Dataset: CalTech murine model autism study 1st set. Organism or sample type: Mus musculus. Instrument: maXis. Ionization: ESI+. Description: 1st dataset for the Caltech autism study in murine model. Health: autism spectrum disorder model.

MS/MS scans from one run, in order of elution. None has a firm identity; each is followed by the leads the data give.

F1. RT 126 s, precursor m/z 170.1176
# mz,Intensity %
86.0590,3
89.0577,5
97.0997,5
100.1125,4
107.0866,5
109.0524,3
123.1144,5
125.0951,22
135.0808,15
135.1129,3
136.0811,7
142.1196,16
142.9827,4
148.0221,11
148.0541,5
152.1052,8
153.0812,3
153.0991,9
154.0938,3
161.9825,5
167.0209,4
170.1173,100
Ion C9H16NO2+, likely [M+H]+ of C9H15NO2; structure open.

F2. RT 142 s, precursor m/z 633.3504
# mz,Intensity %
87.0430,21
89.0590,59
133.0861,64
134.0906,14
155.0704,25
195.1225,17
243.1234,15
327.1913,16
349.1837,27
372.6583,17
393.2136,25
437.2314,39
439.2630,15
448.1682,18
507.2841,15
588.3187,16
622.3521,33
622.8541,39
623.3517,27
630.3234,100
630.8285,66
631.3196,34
Low-mass fragments fit 155.0704 C8H11O3+, 133.0861 C6H13O3+, 89.0590 C4H9O2+, 87.0430 C4H7O2+. Often a marker: 133.0861 (polyethylene glycol unit), 89.0590 (polyethylene glycol unit); isomers are possible.

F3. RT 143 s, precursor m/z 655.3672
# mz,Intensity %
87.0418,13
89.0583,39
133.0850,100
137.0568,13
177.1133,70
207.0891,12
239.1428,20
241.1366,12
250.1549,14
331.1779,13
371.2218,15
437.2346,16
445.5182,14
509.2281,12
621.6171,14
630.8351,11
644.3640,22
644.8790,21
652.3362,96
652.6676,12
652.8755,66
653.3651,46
Low-mass fragments fit 89.0583 C4H9O2+. Often a marker: 89.0583 (polyethylene glycol unit); isomers are possible.
